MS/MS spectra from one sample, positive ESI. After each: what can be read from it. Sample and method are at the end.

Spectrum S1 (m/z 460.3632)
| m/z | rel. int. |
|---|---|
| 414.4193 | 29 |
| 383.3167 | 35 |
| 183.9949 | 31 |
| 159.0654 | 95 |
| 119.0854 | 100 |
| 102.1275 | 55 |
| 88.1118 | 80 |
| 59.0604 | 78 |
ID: Best ion formula, uncertain: C25H50NO6+. Confidence 0.80. The spectrum may be mixed. Retention time: 17.9 min. Collision energy 30.
Peak formulas, by exact mass: 159.0654 C7H11O4+; 119.0854 C9H11+

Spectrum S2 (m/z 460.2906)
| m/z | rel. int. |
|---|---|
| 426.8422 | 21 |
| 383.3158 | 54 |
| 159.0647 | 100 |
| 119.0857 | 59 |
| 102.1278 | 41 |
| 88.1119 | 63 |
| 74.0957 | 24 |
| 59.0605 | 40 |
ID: Fragments with one fitting formula: 159.0647 C7H11O4+, 119.0857 C9H11+, 102.1278 C6H16N+, 88.1119 C5H14N+, 59.0605 C2H7N2+. The spectrum may be mixed. Retention time: 17.9 min. Collision energy 30.

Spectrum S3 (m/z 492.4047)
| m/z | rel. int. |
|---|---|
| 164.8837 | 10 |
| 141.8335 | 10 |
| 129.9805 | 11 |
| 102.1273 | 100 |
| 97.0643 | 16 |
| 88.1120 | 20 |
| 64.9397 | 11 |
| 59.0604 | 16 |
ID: Best ion formula, uncertain: C30H54NO4+. Confidence 0.65. The spectrum may be mixed. Retention time: 17.9 min. Collision energy 30.
Peak formulas, by exact mass: 102.1273 C6H16N+; 97.0643 C6H9O+; 88.1120 C5H14N+

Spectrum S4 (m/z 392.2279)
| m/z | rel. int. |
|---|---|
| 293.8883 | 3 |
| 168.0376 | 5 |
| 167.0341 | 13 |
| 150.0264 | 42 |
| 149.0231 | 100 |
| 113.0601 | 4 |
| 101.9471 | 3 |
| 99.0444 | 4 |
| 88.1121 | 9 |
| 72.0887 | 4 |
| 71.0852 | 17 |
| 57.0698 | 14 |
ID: Best ion formula, uncertain: C18H34NO8+. The call may need more than this one scan. Confidence 0.66. The spectrum may be mixed. Retention time: 17.9 min. Collision energy 30.
Peak formulas, by exact mass: 167.0341 C8H7O4+; 149.0231 C8H5O3+; 71.0852 C5H11+; 57.0698 C4H9+

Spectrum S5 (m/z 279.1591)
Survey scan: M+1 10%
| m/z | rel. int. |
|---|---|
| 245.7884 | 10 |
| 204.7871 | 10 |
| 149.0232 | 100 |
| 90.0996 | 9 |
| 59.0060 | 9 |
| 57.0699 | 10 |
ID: Tentatively Dibutyl phthalate, CCCCOC(=O)c1ccccc1C(=O)OCCCC or a related isomer (C16H22O4, [M+H]+). Confidence 0.52. Retention time: 17.9 min. Collision energy 30.
Possible structures for C16H22O4 [M+H]+ (probability): 0.52 Dibutyl phthalate, CCCCOC(=O)c1ccccc1C(=O)OCCCC; 0.13 Diisobutyl phthalate, CC(C)COC(=O)c1ccccc1C(=O)OCC(C)C; 0.35 something else
Peak formulas, by exact mass: 149.0232 C8H5O3+; 57.0699 C4H9+

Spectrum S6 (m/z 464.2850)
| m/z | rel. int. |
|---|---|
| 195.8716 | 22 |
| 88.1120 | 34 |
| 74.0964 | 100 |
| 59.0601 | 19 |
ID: Best ion formula, uncertain: C22H42NO9+. Another ion of the same compound would help confirm this. Confidence 0.78. The spectrum may be mixed. Retention time: 17.9 min. Collision energy 30.
Peak formulas, by exact mass: 88.1120 C5H14N+; 74.0964 C4H12N+

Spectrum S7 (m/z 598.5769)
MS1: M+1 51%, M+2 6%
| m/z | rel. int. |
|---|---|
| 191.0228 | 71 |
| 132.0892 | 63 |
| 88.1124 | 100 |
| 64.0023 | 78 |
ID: Best ion formula, uncertain: C37H76NO4+. Confidence 0.79. Retention time: 18.0 min. Collision energy 30.

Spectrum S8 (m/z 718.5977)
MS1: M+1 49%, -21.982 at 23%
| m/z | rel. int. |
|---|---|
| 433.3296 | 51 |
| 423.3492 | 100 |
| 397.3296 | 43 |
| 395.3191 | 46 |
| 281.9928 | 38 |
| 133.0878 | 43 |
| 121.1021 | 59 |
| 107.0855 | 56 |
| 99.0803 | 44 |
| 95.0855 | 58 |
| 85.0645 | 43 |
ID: Best ion formula, uncertain: C44H80NO6+. Confidence 0.82. Retention time: 17.9 min. Collision energy 30.
Peak formulas, by exact mass: 433.3296 C27H45O4+; 397.3296 C24H45O4+; 107.0855 C8H11+; 99.0803 C6H11O+; 95.0855 C7H11+; 85.0645 C5H9O+

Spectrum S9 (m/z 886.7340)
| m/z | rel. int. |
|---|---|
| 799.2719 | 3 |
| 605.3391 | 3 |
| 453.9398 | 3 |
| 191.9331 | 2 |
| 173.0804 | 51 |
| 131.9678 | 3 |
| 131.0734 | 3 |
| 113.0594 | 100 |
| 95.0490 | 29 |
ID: Best ion formula, uncertain: C50H101N3O7P+. Another ion of the same compound would help confirm this. Confidence 0.70. The spectrum may be mixed. Retention time: 17.9 min. Collision energy 30.
Peak formulas, by exact mass: 173.0804 C8H13O4+; 113.0594 C6H9O2+; 95.0490 C6H7O+

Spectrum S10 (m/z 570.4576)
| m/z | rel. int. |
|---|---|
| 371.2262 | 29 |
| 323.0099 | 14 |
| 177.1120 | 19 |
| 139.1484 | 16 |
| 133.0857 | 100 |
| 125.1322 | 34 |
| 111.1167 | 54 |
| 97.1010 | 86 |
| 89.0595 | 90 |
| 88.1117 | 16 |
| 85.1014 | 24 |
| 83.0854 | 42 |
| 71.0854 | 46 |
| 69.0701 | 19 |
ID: Tentatively CCCCCCCCCCCCCOCCOCCOCCOCCOCCOCCOCCOCCO or a related isomer (C29H60O9, [M+NH4]+). Confidence 0.51. The spectrum may be mixed. Retention time: 18.0 min. Collision energy 30.
Possible structures for C29H60O9 [M+NH4]+ (probability): 0.12 CCCCCCCCCCCCCOCCOCCOCCOCCOCCOCCOCCOCCO; 0.06 CC(C)CCCCCCCCCCOCCOCCOCCOCCOCCOCCOCCOCCO; 0.82 something else
Peak formulas, by exact mass: 371.2262 C16H35O9+; 177.1120 C8H17O4+; 139.1484 C10H19+; 133.0857 C6H13O3+; 125.1322 C9H17+; 111.1167 C8H15+; 97.1010 C7H13+; 89.0595 C4H9O2+; 85.1014 C6H13+; 83.0854 C6H11+; 71.0854 C5H11+; 69.0701 C5H9+

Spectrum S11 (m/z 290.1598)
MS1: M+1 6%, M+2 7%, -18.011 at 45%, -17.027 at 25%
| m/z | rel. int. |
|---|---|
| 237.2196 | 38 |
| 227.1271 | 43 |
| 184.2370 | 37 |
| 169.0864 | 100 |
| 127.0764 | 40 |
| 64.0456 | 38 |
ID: Composition C13H24NO6+; not identified further. A better scan would help confirm this. Retention time: 18.0 min. Collision energy 30.

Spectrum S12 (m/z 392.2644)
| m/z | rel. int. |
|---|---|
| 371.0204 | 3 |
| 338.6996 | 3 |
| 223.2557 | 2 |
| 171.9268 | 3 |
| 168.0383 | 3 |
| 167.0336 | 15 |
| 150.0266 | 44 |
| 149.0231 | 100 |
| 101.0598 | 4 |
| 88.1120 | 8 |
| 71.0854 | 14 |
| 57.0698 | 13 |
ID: Best ion formula, uncertain: C19H38NO7+. Another ion of the same compound would help confirm this. Confidence 0.71. The spectrum may be mixed. Retention time: 17.9 min. Collision energy 30.
Peak formulas, by exact mass: 167.0336 C8H7O4+; 149.0231 C8H5O3+; 101.0598 C5H9O2+; 88.1120 C5H14N+; 71.0854 C5H11+; 57.0698 C4H9+

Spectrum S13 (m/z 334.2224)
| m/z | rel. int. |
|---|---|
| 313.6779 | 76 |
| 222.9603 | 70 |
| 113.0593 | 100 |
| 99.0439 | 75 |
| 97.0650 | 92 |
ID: Best ion formula, uncertain: C16H32NO6+. Confidence 0.71. The spectrum may be mixed. Retention time: 17.9 min. Collision energy 30.
Peak formulas, by exact mass: 113.0593 C6H9O2+; 99.0439 C5H7O2+; 97.0650 C6H9O+

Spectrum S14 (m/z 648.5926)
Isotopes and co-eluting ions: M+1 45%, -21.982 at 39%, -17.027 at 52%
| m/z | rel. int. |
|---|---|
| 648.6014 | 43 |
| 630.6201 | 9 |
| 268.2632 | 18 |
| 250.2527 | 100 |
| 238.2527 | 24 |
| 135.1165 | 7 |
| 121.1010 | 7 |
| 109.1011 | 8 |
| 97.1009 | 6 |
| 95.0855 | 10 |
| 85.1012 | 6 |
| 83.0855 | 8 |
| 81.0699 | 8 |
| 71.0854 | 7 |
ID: Best ion formula, uncertain: C41H78NO4+. Confidence 0.76. Retention time: 17.9 min. Collision energy 30.
Peak formulas, by exact mass: 268.2632 C17H34NO+; 250.2527 C17H32N+; 238.2527 C16H32N+; 135.1165 C10H15+; 121.1010 C9H13+; 109.1011 C8H13+; 97.1009 C7H13+; 95.0855 C7H11+; 85.1012 C6H13+; 83.0855 C6H11+; 81.0699 C6H9+; 71.0854 C5H11+

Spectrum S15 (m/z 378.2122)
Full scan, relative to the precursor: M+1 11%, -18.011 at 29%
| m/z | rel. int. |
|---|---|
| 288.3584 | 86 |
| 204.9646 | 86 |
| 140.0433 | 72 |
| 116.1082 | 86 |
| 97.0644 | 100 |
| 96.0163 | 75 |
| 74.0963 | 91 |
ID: Composition C17H32NO8+; not identified further. A better scan would help confirm this. Some main peaks are unassigned, so the spectrum may be mixed. Retention time: 17.9 min. Collision energy 30.

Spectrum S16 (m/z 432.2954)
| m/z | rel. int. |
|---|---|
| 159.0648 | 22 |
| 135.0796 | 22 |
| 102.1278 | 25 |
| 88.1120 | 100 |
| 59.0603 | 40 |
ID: Best ion formula, uncertain: C22H42NO7+. A better scan would help confirm this. Confidence 0.71. The spectrum may be mixed. Retention time: 17.9 min. Collision energy 30.
Peak formulas, by exact mass: 159.0648 C7H11O4+; 135.0796 C9H11O+; 102.1278 C6H16N+; 88.1120 C5H14N+

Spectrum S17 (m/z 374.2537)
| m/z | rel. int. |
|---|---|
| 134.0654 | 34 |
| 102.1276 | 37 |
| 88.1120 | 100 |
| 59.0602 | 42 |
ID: Best ion formula, uncertain: C19H36NO6+. A better scan would help confirm this. Confidence 0.88. The spectrum may be mixed. Retention time: 18.0 min. Collision energy 30.
Peak formulas, by exact mass: 102.1276 C6H16N+; 88.1120 C5H14N+

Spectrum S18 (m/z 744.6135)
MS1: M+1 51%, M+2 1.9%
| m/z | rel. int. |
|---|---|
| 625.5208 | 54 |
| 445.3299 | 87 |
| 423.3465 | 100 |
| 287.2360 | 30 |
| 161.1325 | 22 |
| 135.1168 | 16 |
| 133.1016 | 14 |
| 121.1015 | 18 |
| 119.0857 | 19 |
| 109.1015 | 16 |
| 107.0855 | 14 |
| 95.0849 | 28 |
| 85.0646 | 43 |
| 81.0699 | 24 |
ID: Best ion formula, uncertain: C46H82NO6+. Confidence 0.87. Retention time: 17.9 min. Collision energy 30.
Peak formulas, by exact mass: 625.5208 C44H67NO+•; 445.3299 C28H45O4+; 423.3465 C26H47O4+; 287.2360 C20H31O+; 161.1325 C12H17+; 135.1168 C10H15+; 133.1016 C10H13+; 121.1015 C9H13+; 119.0857 C9H11+; 109.1015 C8H13+; 107.0855 C8H11+; 95.0849 C7H11+; 85.0646 C5H9O+; 81.0699 C6H9+

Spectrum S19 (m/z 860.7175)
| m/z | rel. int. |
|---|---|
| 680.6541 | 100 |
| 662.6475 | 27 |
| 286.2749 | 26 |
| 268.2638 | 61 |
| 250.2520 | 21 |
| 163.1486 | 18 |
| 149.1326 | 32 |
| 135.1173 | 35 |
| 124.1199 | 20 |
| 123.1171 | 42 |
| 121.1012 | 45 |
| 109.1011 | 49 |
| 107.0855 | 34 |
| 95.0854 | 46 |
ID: Ion C49H98NO10+, likely [M+H]+ of C49H97NO10; structure open. Confidence 0.88. The spectrum may be mixed. Retention time: 17.9 min. Collision energy 30.
Peak formulas, by exact mass: 680.6541 C43H86NO4+; 268.2638 C17H34NO+; 250.2520 C17H32N+; 163.1486 C12H19+; 149.1326 C11H17+; 135.1173 C10H15+; 123.1171 C9H15+; 121.1012 C9H13+; 109.1011 C8H13+; 107.0855 C8H11+; 95.0854 C7H11+

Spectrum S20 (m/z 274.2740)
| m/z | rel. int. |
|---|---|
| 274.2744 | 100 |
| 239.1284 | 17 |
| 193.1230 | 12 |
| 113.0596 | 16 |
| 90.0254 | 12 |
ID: Best ion formula, uncertain: C16H36NO2+. The spectrum may be mixed. Retention time: 17.9 min. Collision energy 30.

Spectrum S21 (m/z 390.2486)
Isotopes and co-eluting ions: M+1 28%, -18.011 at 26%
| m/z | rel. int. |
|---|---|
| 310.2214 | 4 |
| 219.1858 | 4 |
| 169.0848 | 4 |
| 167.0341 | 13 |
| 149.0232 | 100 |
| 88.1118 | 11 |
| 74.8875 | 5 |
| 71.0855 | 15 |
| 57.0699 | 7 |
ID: Fragments with one fitting formula: 88.1118 C5H14N+, 71.0855 C5H11+, 57.0699 C4H9+. Retention time: 17.9 min. Collision energy 30.

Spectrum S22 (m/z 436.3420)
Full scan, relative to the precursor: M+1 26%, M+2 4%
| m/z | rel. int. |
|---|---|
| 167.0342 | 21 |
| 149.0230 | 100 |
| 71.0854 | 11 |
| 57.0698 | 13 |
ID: Ion C26H46NO4+, likely [M+NH4]+ of C26H42O4; structure open. Confidence 0.93. Retention time: 17.9 min. Collision energy 30.
Possible structures for C26H42O4 [M+NH4]+ (probability): 0.11 Dinonyl phthalate, CCCCCCCCCOC(=O)c1ccccc1C(=O)OCCCCCCCCC; 0.05 Octyl decyl phthalate, CCCCCCCCCCOC(=O)c1ccccc1C(=O)OCCCCCCCC; 0.04 1-O-heptyl 2-O-undecyl benzene-1,2-dicarboxylate, CCCCCCCCCCCOC(=O)c1ccccc1C(=O)OCCCCCCC; 0.03 bis(2-ethylheptyl) benzene-1,2-dicarboxylate, CCCCCC(CC)COC(=O)c1ccccc1C(=O)OCC(CC)CCCCC; 0.77 something else
Peak formulas, by exact mass: 167.0342 C8H7O4+; 149.0230 C8H5O3+; 71.0854 C5H11+; 57.0698 C4H9+

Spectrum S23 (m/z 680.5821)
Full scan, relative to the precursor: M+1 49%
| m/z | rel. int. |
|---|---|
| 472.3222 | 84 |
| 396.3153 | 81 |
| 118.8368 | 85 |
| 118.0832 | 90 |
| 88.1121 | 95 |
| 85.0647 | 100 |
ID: Best ion formula, uncertain: C41H78NO6+. A better scan would help confirm this. Retention time: 18.0 min. Collision energy 30.

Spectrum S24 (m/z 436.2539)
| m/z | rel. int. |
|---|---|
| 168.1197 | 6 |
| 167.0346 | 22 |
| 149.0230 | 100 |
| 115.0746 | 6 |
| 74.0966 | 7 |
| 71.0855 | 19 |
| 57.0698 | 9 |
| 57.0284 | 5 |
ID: Fragments with one fitting formula: 74.0966 C4H12N+, 71.0855 C5H11+, 57.0698 C4H9+. The spectrum may be mixed. Retention time: 17.9 min. Collision energy 30.

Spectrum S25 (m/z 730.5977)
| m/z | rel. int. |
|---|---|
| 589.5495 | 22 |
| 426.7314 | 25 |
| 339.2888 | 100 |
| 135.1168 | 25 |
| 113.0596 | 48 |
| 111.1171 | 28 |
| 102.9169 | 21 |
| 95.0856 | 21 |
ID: Best ion formula, uncertain: C45H80NO6+. Confidence 0.51. The spectrum may be mixed. Retention time: 17.9 min. Collision energy 30.
Peak formulas, by exact mass: 339.2888 C21H39O3+; 135.1168 C10H15+; 113.0596 C6H9O2+; 111.1171 C8H15+; 95.0856 C7H11+

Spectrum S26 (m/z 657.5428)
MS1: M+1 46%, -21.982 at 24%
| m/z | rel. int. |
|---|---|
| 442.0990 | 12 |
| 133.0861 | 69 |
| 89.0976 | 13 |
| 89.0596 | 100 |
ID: Best ion formula, uncertain: C40H74NaO5+. Retention time: 17.9 min. Collision energy 30.

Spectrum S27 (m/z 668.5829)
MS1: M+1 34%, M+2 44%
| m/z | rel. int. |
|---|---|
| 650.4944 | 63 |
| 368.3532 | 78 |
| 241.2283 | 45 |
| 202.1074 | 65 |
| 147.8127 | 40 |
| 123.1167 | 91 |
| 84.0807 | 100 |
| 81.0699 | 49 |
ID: Composition C40H78NO6+; not identified further. A better scan would help confirm this. Confidence 0.96. Retention time: 17.9 min. Collision energy 30.
Peak formulas, by exact mass: 202.1074 C9H16NO4+; 123.1167 C9H15+; 81.0699 C6H9+

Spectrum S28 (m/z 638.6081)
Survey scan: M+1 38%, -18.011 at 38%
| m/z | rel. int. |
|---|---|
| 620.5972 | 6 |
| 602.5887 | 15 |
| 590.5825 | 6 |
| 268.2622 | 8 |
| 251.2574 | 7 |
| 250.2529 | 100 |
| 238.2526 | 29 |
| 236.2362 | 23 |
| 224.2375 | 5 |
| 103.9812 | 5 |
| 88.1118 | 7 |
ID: Probably Cer 40:1;O3, C40H79NO4, as [M+H]+. Confidence 0.87. Retention time: 17.9 min. Collision energy 30.
Peak formulas, by exact mass: 620.5972 C40H78NO3+; 268.2622 C17H34NO+; 250.2529 C17H32N+; 238.2526 C16H32N+; 236.2362 C16H30N+; 224.2375 C15H30N+; 88.1118 C5H14N+

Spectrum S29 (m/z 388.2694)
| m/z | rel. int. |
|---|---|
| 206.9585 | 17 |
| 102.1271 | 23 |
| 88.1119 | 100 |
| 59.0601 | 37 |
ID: Best ion formula, uncertain: C20H38NO6+. A better scan would help confirm this. Confidence 0.88. The spectrum may be mixed. Retention time: 18.0 min. Collision energy 30.
Peak formulas, by exact mass: 102.1271 C6H16N+; 88.1119 C5H14N+

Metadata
Species: Caenorhabditis elegans
Mass spectrometer: Thermo Orbitrap ID-X Tribrid
Sample: material: whole worms (day 1 adults); medium: NGM plates with OP50, 51 mM NaCl; time: day 1 adult; method: positive mode lipidomics, C18; genotype: wild type; sample source: C.Elegans tissue
Project: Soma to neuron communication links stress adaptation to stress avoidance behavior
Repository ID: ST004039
